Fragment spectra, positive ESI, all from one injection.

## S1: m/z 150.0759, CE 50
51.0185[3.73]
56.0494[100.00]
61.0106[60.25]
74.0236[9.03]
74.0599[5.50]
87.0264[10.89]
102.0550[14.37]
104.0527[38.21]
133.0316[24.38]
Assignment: C5H12NO4+; most likely C5H11NO4 as [M+H]+. No structure assigned. Much of the strong signal is not assigned to this ion. The spectrum may be mixed. Eluted at 19.2 min.

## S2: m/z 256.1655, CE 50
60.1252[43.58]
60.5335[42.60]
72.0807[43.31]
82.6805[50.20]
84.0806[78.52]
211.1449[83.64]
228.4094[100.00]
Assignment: C12H22N3O3+; most likely C12H21N3O3 as [M+H]+. No structure assigned. Much of the strong signal is not assigned to this ion. Eluted at 19.2 min.

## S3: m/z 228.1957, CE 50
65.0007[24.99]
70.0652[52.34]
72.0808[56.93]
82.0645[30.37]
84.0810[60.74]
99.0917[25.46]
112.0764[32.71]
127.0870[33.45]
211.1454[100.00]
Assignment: C13H26NO2+; most likely C13H25NO2 as [M+H]+. No structure assigned. The spectrum may be mixed. Eluted at 19.2 min.
Possible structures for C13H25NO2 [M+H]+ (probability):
  Cyprodenate, CN(C)CCOC(=O)CCC1CCCCC1 0.29
  not listed 0.71
Assigned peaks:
  m/z 112.0764 C6H10NO+
  m/z 84.0810 C5H10N+
  m/z 82.0645 C5H8N+
  m/z 72.0808 C4H10N+
  m/z 70.0652 C4H8N+

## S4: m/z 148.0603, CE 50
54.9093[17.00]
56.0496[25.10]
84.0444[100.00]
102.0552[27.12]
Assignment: C5H10NO4+; most likely C5H9NO4 as [M+H]+. No structure assigned. Eluted at 19.2 min.
Possible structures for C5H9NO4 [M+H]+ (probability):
  glutamic acid, NC(CCC(=O)O)C(=O)O 0.43
  4-Hydroxyglutamate semialdehyde, NC(CC(O)C=O)C(=O)O 0.03
  not listed 0.54
Assigned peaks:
  m/z 102.0552 C4H8NO2+ (loss of CH2O2)
  m/z 84.0444 C4H6NO+ (loss of CH2O2 + H2O)
  m/z 56.0496 C3H6N+ (loss of C2H4O4)

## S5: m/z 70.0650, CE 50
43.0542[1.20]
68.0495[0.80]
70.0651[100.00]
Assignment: Composition C4H8N+; not identified further. Eluted at 19.2 min.
Assigned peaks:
  m/z 70.0651 precursor
  m/z 43.0542 C3H7+ (loss of HCN)

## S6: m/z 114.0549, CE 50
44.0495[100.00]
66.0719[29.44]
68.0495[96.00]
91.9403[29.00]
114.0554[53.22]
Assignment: C5H8NO2+; most likely C5H7NO2 as [M+H]+. No structure assigned. The spectrum may be mixed. Eluted at 19.2 min.
Possible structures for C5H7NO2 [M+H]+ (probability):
  1-Pyrroline-5-carboxylic acid, O=C(O)C1CCC=N1 0.16
  Propargylglycine, C#CCC(N)C(=O)O 0.05
  Acetic acid, 2-(prop-2-ynylamino)-, C#CCNCC(=O)O 0.04
  not listed 0.75
Assigned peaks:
  m/z 114.0554 precursor
  m/z 68.0495 C4H6N+ (loss of CH2O2)
  m/z 44.0495 C2H6N+ (loss of C3H2O2)

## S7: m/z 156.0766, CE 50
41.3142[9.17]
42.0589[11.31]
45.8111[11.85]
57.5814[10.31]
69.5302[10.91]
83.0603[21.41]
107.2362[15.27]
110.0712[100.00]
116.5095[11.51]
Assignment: C6H10N3O2+; most likely C6H9N3O2 as [M+H]+. No structure assigned. Eluted at 19.2 min.
Possible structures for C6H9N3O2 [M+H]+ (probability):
  histidine, NC(Cc1c[nH]cn1)C(=O)O 0.37
  [1-amino-2-(1H-imidazol-2-yl)ethyl] formate, NC(Cc1ncc[nH]1)OC=O 0.04
  not listed 0.59
Assigned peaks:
  m/z 110.0712 C5H8N3+ (loss of CH2O2)
  m/z 83.0603 C4H7N2+ (loss of C2H3NO2)

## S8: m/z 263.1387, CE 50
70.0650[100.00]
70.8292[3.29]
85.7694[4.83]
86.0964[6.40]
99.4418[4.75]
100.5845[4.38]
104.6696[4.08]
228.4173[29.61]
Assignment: C14H19N2O3+; most likely C14H18N2O3 as [M+H]+. No structure assigned. Eluted at 19.2 min.
Possible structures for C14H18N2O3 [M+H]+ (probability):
  Prolylyphenylalanine, O=C(O)C(Cc1ccccc1)NC(=O)C1CCCN1 0.30
  not listed 0.70
Assigned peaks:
  m/z 86.0964 C5H12N+
  m/z 70.0650 C4H8N+

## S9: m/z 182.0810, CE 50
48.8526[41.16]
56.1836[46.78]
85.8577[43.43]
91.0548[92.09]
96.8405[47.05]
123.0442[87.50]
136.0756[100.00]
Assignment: Tentatively Tyrosine, NC(Cc1ccc(O)cc1)C(=O)O or a related isomer (C9H11NO3, [M+H]+). Eluted at 19.2 min.
Possible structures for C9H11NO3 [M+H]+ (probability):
  Tyrosine, NC(Cc1ccc(O)cc1)C(=O)O 0.43
  3-Hydroxyphenylalanine, NC(Cc1cccc(O)c1)C(=O)O 0.10
  o-Tyrosine, NC(Cc1ccccc1O)C(=O)O 0.03
  not listed 0.44
Assigned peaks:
  m/z 136.0756 C8H10NO+ (loss of CH2O2)
  m/z 123.0442 C7H7O2+ (loss of C2H5NO)
  m/z 91.0548 C7H7+ (loss of C2H5NO3)

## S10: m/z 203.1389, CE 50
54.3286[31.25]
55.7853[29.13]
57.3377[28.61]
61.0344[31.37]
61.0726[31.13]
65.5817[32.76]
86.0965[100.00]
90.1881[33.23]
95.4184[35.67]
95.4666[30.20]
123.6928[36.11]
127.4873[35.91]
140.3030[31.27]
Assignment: Tentative composition C9H19N2O3+. Much of the strong signal is not assigned to this ion. Eluted at 19.2 min.

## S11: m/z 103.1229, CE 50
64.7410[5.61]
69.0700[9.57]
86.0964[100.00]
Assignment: Cadaverine, NCCCCCN; C5H14N2, [M+H]+. No standard was run. Eluted at 19.2 min.
Possible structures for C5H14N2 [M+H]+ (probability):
  Cadaverine, NCCCCCN 0.91
  not listed 0.09
Assigned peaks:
  m/z 86.0964 C5H12N+ (loss of NH3)

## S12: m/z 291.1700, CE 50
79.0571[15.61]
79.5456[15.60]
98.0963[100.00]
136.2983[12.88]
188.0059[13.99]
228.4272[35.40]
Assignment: C16H23N2O3+; most likely C16H22N2O3 as [M+H]+. No structure assigned. Eluted at 19.2 min.
Possible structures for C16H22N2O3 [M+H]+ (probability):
  ethyl piperidinoacetylaminobenzoate, CCOC(=O)c1ccc(NC(=O)CN2CCCCC2)cc1 0.44
  not listed 0.56
Assigned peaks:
  m/z 98.0963 C6H12N+

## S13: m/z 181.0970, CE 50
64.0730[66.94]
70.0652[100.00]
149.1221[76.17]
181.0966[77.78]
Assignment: Tentative composition C9H13N2O2+. Eluted at 19.2 min.

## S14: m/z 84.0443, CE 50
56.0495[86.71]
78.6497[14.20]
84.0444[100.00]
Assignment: Composition C4H6NO+; not identified further. This scan alone may not settle the call. The spectrum may be mixed. Eluted at 19.2 min.
Assigned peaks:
  m/z 84.0444 precursor
  m/z 56.0495 C3H6N+ (loss of CO)

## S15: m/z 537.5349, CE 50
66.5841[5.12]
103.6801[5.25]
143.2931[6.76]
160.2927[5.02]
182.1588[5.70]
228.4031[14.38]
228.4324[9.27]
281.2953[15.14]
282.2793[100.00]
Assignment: Composition C34H69N2O2+; not identified further. Eluted at 19.2 min.
Assigned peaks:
  m/z 282.2793 C18H36NO+
  m/z 281.2953 C18H37N2+

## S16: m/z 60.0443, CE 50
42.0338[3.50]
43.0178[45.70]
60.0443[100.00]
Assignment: Composition C2H6NO+; not identified further. Possibly formed in the source. Eluted at 19.2 min.
Assigned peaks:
  m/z 60.0443 precursor
  m/z 43.0178 C2H3O+ (loss of NH3)
  m/z 42.0338 C2H4N+ (loss of H2O)

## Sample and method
Source: Escherichia coli
MS platform: Thermo Orbitrap Exploris 240
Dose: 4x MIC
Material: culture supernatant
Strain: clinical isolate
Time: 4 h
Data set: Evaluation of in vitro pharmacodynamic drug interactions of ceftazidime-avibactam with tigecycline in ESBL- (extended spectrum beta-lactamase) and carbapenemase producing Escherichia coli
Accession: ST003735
